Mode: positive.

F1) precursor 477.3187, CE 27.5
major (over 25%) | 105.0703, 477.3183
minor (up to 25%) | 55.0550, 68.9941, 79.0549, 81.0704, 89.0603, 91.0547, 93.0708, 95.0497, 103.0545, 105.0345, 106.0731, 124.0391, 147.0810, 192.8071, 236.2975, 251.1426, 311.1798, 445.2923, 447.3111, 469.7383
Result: Losses from the precursor: CH4O to 445.2923. By mass alone: 105.0703 C8H9+. Tentative formulas, best first: C26H46NaO6+, score 0.14.

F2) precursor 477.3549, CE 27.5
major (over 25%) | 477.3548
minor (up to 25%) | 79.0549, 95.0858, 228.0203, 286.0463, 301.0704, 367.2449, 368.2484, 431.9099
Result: By mass alone: 95.0858 C7H11+. Tentative formulas, best first: C27H50NaO5+, score 0.09.

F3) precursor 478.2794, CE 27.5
major (over 25%) | 67.0550 [C5H7+], 235.1480 [C18H19+], 313.1794 [C20H25O3+]
minor (up to 25%) | 71.0499 [C4H7O+], 81.0705 [C6H9+], 93.0704 [C7H9+], 95.0497 [C6H7O+], 97.0288 [C5H5O2+], 119.0858 [C9H11+], 141.0545 [C7H9O3+], 145.1014 [C11H13+], 155.0707 [C8H11O3+], 157.1013 [C12H13+], 159.1167 [C12H15+], 169.1010 [C13H13+], 171.1168 [C13H15+], 173.1325 [C13H17+], 183.1172 [C14H15+], 185.1326 [C14H17+], 197.1325 [C15H17+], 209.1326 [C16H17+], 211.1476 [C16H19+], 220.1245 [C17H16+•], 249.1639 [C19H21+], 295.1690, 306.2788 [C20H36NO+], 337.2729, 434.2592
Result: Ion formula probably C26H40NO7+.

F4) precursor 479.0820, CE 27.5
major (over 25%) | 303.0494 [C15H11O7+]
minor (up to 25%) | 123.0078, 135.0440, 169.0131, 275.0545 [C14H11O6+], 285.0388, 304.0529
Result: [M+H]+ of C21H18O13; a weak lead is O=C(O)C1OC(Oc2cc(O)c3c(=O)cc(-c4ccc(O)c(O)c4)oc3c2O)C(O)C(O)C1O or something close to it. Class: Flavonoids.

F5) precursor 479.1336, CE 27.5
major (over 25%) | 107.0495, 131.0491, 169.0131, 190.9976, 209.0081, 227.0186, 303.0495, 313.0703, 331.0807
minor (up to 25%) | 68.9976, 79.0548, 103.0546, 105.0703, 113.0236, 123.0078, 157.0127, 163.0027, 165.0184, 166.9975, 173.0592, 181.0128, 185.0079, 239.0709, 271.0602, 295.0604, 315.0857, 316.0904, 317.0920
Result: Tentative formulas, best first: C26H23O9+, score 0.88. Assuming C26H23O9+: peaks explained: 331.0807 C17H15O7+, 315.0857 C17H15O6+, 313.0703 C17H13O6+, 303.0495 C15H11O7+, 295.0604 C17H11O5+, 271.0602 C15H11O5+, 239.0709 C15H11O3+, 227.0186 C9H7O7+, 209.0081 C9H5O6+, 185.0079 C7H5O6+, 181.0128 C8H5O5+, 173.0592 C11H9O2+, 169.0131 C7H5O5+, 165.0184 C8H5O4+, 157.0127 C6H5O5+, 131.0491 C9H7O+, 113.0236 C5H5O3+, 107.0495 C7H7O+, 105.0703 C8H9+, 103.0546 C8H7+, 79.0548 C6H7+, 68.9976 C3HO2+.

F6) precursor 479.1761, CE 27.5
major (over 25%) | 151.0390 [C8H7O3+]
minor (up to 25%) | 65.0393, 69.0342, 81.0341, 85.0290, 111.0443, 125.0599, 169.0498 [C8H9O4+], 275.0550, 295.0813, 313.0907
Result: Ion C20H31O13+, likely [M+H]+ of C20H30O13; structure open.

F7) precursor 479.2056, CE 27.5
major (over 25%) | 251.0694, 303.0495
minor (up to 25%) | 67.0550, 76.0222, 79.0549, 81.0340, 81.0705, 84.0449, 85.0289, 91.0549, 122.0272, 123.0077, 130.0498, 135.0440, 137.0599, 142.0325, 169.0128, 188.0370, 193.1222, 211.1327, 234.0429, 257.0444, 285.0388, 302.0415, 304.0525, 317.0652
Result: By mass alone: 130.0498 C5H8NO3+, 84.0449 C4H6NO+, 81.0340 C5H5O+. Tentative formulas, best first: C20H35N2O9S+, score 0.19.

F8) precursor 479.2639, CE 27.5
major (over 25%) | 69.0342 [C4H5O+], 111.0443 [C6H7O2+], 119.0857 [C9H11+], 121.0287 [C7H5O2+], 131.0856 [C10H11+], 145.1010 [C11H13+], 159.1167 [C12H15+], 187.1482 [C14H19+], 205.1588 [C14H21O+], 310.0472, 311.0550, 338.0784, 381.0957, 382.1047, 383.1111
minor (up to 25%) | 67.0551 [C5H7+], 79.0549 [C6H7+], 81.0340 [C5H5O+], 81.0706 [C6H9+], 83.0499 [C5H7O+], 91.0547 [C7H7+], 93.0705 [C7H9+], 95.0860 [C7H11+], 105.0705 [C8H9+], 157.1014 [C12H13+], 285.0396, 297.1846 [C20H25O2+], 353.0651
Result: Ion formula C26H39O8+; adduct and structure open.

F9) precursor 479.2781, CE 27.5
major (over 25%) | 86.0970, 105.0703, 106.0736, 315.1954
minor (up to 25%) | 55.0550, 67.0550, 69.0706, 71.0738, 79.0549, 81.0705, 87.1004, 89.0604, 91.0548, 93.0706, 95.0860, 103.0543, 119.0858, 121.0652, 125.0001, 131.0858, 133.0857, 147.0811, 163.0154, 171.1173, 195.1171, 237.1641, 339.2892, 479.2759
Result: By mass alone: 171.1173 C13H15+, 133.0857 C6H13O3+, 131.0858 C10H11+, 121.0652 C8H9O+, 119.0858 C9H11+, 105.0703 C8H9+, 103.0543 C8H7+, 95.0860 C7H11+, 93.0706 C7H9+, 91.0548 C7H7+, 89.0604 C4H9O2+, 86.0970 C5H12N+, 81.0705 C6H9+, 79.0549 C6H7+. Often a marker: 89.0604 (polyethylene glycol unit); isomers are possible.

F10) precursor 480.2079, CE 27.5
major (over 25%) | 71.0499 [C4H7O+], 85.0290 [C4H5O2+], 129.0547 [C6H9O3+], 137.0597 [C8H9O2+]
minor (up to 25%) | 57.0343 [C3H5O+], 69.0342 [C4H5O+], 73.0291 [C3H5O2+], 75.0448 [C3H7O2+], 83.0498 [C5H7O+], 91.0546 [C7H7+], 97.0288 [C5H5O2+], 111.0442 [C6H7O2+], 121.0650, 127.0393 [C6H7O3+], 136.9404, 145.0499 [C6H9O4+], 147.0651 [C6H11O4+], 151.0755 [C9H11O2+], 169.0135 [C7H5O5+], 179.0705 [C10H11O3+], 218.9440, 219.0833, 221.0805 [C12H13O4+], 235.0571, 247.0963 [C14H15O4+], 265.1075, 284.9781, 305.0663
Result: Likely Verbasoside, CC1OC(OC2C(O)C(CO)OC(OCCc3ccc(O)c(O)c3)C2O)C(O)C(O)C1O or a close isomer (C20H30O12, [M+NH4]+). Class: Organooxygen compounds.
Candidates for C20H30O12 [M+NH4]+, with the chance of each: Forsythoside E, CC1OC(OCC2OC(OCCc3ccc(O)c(O)c3)C(O)C(O)C2O)C(O)C(O)C1O (20%); CC1OC(OC2C(OCCc3ccc(O)c(O)c3)OC(CO)C(O)C2O)C(O)C(O)C1O (11%); Verbasoside, CC1OC(OC2C(O)C(CO)OC(OCCc3ccc(O)c(O)c3)C2O)C(O)C(O)C1O (11%); none of these (58%)

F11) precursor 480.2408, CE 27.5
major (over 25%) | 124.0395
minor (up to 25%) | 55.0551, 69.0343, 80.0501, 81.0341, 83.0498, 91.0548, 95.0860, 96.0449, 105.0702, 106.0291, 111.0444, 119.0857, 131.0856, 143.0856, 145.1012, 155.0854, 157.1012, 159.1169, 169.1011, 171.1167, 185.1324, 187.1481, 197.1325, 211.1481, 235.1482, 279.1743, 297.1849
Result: Tentative formulas, best first: C25H38NO6S+, score 0.62. Assuming C25H38NO6S+: assigned ions: 297.1849 C20H25O2+, 279.1743 C20H23O+, 197.1325 C15H17+, 187.1481 C14H19+, 185.1324 C14H17+, 159.1169 C12H15+, 157.1012 C12H13+, 145.1012 C11H13+, 131.0856 C10H11+, 124.0395 C6H6NO2+, 119.0857 C9H11+, 111.0444 C6H7O2+, 106.0291 C6H4NO+, 105.0702 C8H9+, 83.0498 C5H7O+, 81.0341 C5H5O+, 69.0343 C4H5O+.

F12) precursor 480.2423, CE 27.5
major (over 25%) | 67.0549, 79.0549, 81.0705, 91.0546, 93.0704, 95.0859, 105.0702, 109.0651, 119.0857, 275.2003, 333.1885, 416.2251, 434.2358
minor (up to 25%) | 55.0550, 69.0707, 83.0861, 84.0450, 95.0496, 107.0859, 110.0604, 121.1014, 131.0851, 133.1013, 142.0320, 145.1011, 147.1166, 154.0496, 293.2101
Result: Tentative formulas, best first: C25H38NO6S+, score 0.54. The first would be C25H37NO6S as [M+H]+. Assuming C25H38NO6S+: fragment formulas: 434.2358 C24H36NO4S+, 416.2251 C24H34NO3S+, 333.1885 C20H29O2S+, 275.2003 C18H27O2+, 154.0496 C7H8NO3+, 147.1166 C11H15+, 145.1011 C11H13+, 142.0320 C6H8NOS+, 133.1013 C10H13+, 131.0851 C10H11+, 121.1014 C9H13+, 119.0857 C9H11+, 110.0604 C6H8NO+, 109.0651 C7H9O+, 107.0859 C8H11+, 105.0702 C8H9+, 95.0859 C7H11+, 95.0496 C6H7O+, 93.0704 C7H9+, 91.0546 C7H7+, 84.0450 C4H6NO+, 83.0861 C6H11+, 81.0705 C6H9+, 79.0549 C6H7+, 69.0707 C5H9+, 67.0549 C5H7+, 55.0550 C4H7+.

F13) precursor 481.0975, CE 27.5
major (over 25%) | 169.0132 [C7H5O5+], 305.0654 [C15H13O7+]
minor (up to 25%) | 85.0290 [C4H5O2+], 95.0134, 113.0237, 123.0076, 141.0184, 287.0548 [C15H11O6+]
Result: [M+H]+ of C21H20O13; a weak lead is O=C1CC(c2ccc(O)c(O)c2)Oc2cc(OC3OC(C(=O)O)C(O)C(O)C3O)c(O)c(O)c21 or something close to it. Class: Flavonoids.

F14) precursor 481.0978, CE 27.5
major (over 25%) | 169.0132 [C7H5O5+], 305.0652 [C15H13O7+]
minor (up to 25%) | 70.0657, 85.0290 [C4H5O2+], 113.0238, 123.0078, 143.0813, 160.0507, 170.0166, 219.0293, 232.0696, 287.0550 [C15H11O6+], 437.1419
Result: [M+H]+ of C21H20O13; a weak lead is O=C1CC(c2ccc(O)c(O)c2)Oc2cc(OC3OC(C(=O)O)C(O)C(O)C3O)c(O)c(O)c21 or something close to it. Class: Flavonoids.

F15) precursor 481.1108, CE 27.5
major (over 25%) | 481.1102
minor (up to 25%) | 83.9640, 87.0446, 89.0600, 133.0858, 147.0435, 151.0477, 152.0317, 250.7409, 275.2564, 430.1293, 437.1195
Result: By mass alone: 133.0858 C6H13O3+, 89.0600 C4H9O2+, 87.0446 C4H7O2+. Often a marker: 89.0600 (polyethylene glycol unit); isomers are possible. Tentative formulas, best first: C17H23N4NaO9P+, score 0.09.

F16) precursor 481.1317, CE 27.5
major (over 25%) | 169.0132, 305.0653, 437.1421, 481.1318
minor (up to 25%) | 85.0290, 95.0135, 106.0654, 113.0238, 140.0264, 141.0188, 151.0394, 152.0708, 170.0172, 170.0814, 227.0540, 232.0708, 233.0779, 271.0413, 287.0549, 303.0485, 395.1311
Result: Losses from the precursor: CO2 to 437.1421. By mass alone: 85.0290 C4H5O2+.

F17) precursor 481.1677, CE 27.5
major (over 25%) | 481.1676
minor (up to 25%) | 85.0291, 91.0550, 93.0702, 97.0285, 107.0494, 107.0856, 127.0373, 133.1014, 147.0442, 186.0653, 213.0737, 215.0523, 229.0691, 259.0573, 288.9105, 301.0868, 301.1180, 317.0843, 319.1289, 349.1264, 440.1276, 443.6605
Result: Losses from the precursor: C5H8O4 to 349.1264. By mass alone: 133.1014 C10H13+, 107.0856 C8H11+, 107.0494 C7H7O+, 97.0285 C5H5O2+, 93.0702 C7H9+.

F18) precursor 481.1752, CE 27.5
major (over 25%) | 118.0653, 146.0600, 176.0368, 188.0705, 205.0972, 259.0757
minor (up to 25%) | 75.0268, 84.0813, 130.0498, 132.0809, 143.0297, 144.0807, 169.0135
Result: By mass alone: 144.0807 C10H10N+, 132.0809 C9H10N+, 130.0498 C5H8NO3+, 118.0653 C8H8N+, 84.0813 C5H10N+. Tentative formulas, best first: C21H29N4O7S+, score 0.24; C29H25N2O5+, score 0.17.

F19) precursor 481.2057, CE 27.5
major (over 25%) | 289.0526 [C9H14NaO9+], 305.0546, 481.2058 [C22H34NaO10+ (precursor)]
minor (up to 25%) | 55.0550 [C4H7+], 67.0550 [C5H7+], 69.0343, 69.0706, 81.0342 [C5H5O+], 81.0705, 85.0290 [C4H5O2+], 91.0546 [C7H7+], 93.0705 [C7H9+], 95.0860 [C7H11+], 97.0290, 105.0706 [C8H9+], 107.0861 [C8H11+], 109.1013 [C8H13+], 119.0857 [C9H11+], 133.1012 [C10H13+], 135.1171, 147.1174, 175.1481 [C13H19+], 245.0631 [C8H14NaO7+], 285.1696, 287.0359, 303.0494, 304.0528, 319.2270 [C20H31O3+]
Result: Ion C22H34NaO10+, likely [M+Na]+ of C22H34O10; structure open.

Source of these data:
Source given for the study: Scutellaria barbata
Instrument: Q Exactive
Data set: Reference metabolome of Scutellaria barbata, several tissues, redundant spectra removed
